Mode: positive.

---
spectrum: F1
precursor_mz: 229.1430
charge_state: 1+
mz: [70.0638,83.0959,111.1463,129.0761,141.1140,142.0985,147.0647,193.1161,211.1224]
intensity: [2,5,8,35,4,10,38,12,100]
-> Ion formula probably C12H21O4+. This scan alone may not settle the call. Much of the strong signal is not assigned to this ion. Retention time: 4.1 min.

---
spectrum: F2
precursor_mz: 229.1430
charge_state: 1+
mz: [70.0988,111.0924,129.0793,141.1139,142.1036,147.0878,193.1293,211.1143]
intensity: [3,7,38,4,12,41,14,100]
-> Ion formula C12H21O4+; adduct and structure open. This scan alone may not settle the call. Much of the strong signal is not assigned to this ion. Retention time: 4.1 min.

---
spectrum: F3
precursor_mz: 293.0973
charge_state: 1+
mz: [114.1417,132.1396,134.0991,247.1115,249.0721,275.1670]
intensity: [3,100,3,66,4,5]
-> Ion formula probably C10H17N2O8+. Another ion of the same compound would help confirm this. Much of the strong signal is not assigned to this ion. Retention time: 4.1 min.

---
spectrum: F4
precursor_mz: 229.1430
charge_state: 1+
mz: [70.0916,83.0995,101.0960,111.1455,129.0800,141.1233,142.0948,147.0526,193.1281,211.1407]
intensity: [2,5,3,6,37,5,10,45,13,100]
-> Ion formula probably C12H21O4+. Much of the strong signal is not assigned to this ion. Retention time: 4.2 min.

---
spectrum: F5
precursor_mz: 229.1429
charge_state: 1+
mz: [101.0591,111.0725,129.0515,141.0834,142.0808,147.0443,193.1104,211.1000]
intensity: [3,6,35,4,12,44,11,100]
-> Ion formula probably C12H21O4+. This scan alone may not settle the call. Much of the strong signal is not assigned to this ion. Retention time: 4.2 min.

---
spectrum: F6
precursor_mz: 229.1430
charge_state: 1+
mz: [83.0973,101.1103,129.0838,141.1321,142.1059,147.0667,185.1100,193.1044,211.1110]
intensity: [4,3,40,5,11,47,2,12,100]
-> Ion formula C12H21O4+; adduct and structure open. This scan alone may not settle the call. Much of the strong signal is not assigned to this ion. Retention time: 4.2 min.

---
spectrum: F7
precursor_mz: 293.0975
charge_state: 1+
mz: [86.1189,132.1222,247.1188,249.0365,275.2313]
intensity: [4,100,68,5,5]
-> Ion formula probably C10H17N2O8+. Another ion of the same compound would help confirm this. Much of the strong signal is not assigned to this ion. Retention time: 4.2 min.

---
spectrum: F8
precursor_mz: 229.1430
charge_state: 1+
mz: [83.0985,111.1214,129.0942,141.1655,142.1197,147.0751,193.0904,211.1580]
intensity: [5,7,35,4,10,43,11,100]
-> Ion formula probably C12H21O4+. This scan alone may not settle the call. Much of the strong signal is not assigned to this ion. Retention time: 4.2 min.

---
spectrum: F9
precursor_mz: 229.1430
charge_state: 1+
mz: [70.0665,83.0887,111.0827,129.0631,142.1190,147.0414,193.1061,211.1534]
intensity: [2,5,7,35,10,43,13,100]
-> Ion formula probably C12H21O4+. This scan alone may not settle the call. Much of the strong signal is not assigned to this ion. Retention time: 4.2 min.

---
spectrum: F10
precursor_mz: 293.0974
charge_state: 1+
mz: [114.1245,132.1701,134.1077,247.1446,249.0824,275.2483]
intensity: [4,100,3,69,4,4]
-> Ion formula probably C10H17N2O8+. Another ion of the same compound would help confirm this. Much of the strong signal is not assigned to this ion. Retention time: 4.2 min.

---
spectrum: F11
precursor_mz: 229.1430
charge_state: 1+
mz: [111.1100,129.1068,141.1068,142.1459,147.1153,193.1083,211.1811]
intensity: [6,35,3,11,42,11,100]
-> Ion formula probably C12H21O4+. This scan alone may not settle the call. Much of the strong signal is not assigned to this ion. Retention time: 4.2 min.

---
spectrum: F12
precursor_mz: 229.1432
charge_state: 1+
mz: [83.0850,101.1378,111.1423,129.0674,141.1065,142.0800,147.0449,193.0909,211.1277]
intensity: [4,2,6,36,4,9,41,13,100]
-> Ion formula probably C12H21O4+. This scan alone may not settle the call. Much of the strong signal is not assigned to this ion. Retention time: 4.3 min.

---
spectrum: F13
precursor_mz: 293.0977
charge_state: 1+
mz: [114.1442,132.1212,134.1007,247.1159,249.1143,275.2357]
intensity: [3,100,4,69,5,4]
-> Ion formula probably C10H17N2O8+. Another ion of the same compound would help confirm this. Much of the strong signal is not assigned to this ion. Retention time: 4.3 min.

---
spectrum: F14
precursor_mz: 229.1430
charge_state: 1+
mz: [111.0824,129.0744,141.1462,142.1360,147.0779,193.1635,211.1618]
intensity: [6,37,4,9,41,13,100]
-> Ion formula probably C12H21O4+. This scan alone may not settle the call. Much of the strong signal is not assigned to this ion. Retention time: 4.3 min.

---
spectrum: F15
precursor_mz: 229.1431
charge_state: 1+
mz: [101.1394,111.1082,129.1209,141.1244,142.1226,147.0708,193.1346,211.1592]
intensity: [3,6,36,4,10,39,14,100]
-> Ion formula probably C12H21O4+. This scan alone may not settle the call. Much of the strong signal is not assigned to this ion. Retention time: 4.3 min.

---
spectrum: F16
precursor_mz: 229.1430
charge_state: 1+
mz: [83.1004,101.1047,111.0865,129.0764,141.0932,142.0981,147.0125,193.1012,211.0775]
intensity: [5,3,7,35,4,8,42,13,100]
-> Ion formula C12H21O4+; adduct and structure open. This scan alone may not settle the call. Much of the strong signal is not assigned to this ion. Retention time: 4.3 min.

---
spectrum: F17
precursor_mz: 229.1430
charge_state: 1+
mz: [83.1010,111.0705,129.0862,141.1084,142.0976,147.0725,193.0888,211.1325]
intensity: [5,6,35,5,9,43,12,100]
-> Ion formula probably C12H21O4+. This scan alone may not settle the call. Estimated probability 0.73. Retention time: 4.3 min.
Annotated peaks: 211.1325 = C12H19O3+ loss of H2O

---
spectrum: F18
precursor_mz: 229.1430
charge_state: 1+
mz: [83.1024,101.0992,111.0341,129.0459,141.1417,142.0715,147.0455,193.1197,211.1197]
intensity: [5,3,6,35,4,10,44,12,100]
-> Ion formula probably C12H21O4+. This scan alone may not settle the call. Much of the strong signal is not assigned to this ion. Retention time: 4.3 min.

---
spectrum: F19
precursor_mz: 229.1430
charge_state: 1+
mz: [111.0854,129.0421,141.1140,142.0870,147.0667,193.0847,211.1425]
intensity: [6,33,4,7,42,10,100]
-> Ion formula probably C12H21O4+. This scan alone may not settle the call. Much of the strong signal is not assigned to this ion. Retention time: 4.4 min.

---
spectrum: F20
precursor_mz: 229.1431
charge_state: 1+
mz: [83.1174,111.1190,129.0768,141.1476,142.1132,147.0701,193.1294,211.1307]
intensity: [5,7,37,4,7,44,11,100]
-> Ion formula probably C12H21O4+. This scan alone may not settle the call. Retention time: 4.4 min.

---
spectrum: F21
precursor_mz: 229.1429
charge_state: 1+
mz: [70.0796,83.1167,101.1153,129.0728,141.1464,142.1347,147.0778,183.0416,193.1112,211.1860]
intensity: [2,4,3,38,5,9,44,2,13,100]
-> Ion formula probably C12H21O4+. This scan alone may not settle the call. Much of the strong signal is not assigned to this ion. Retention time: 4.4 min.

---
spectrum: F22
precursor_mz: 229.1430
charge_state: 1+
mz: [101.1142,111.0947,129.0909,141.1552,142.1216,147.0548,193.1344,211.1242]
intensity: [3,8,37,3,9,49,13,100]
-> Ion formula C12H21O4+; adduct and structure open. This scan alone may not settle the call. Much of the strong signal is not assigned to this ion. Retention time: 4.4 min.

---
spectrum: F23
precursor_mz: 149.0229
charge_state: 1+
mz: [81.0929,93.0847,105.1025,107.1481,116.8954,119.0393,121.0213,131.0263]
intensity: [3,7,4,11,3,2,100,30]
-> Ion formula probably C8H5O3+. This scan alone may not settle the call. Much of the strong signal is not assigned to this ion. Retention time: 4.4 min.

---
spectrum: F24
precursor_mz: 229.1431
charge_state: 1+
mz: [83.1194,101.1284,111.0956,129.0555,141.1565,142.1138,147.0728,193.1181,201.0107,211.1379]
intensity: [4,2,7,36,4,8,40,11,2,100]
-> Ion formula probably C12H21O4+. This scan alone may not settle the call. Much of the strong signal is not assigned to this ion. Retention time: 4.4 min.

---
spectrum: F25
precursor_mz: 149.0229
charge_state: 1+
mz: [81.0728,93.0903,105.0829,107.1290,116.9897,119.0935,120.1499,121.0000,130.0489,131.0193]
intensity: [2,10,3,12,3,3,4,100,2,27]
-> Ion formula probably C8H5O3+. This scan alone may not settle the call. Much of the strong signal is not assigned to this ion. Retention time: 4.4 min.

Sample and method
Organism or sample type: Homo sapiens
Mass spectrometer: LTQ Orbitrap Velos (Thermo Scientific)
Sample metadata: material: maternal plasma
Project: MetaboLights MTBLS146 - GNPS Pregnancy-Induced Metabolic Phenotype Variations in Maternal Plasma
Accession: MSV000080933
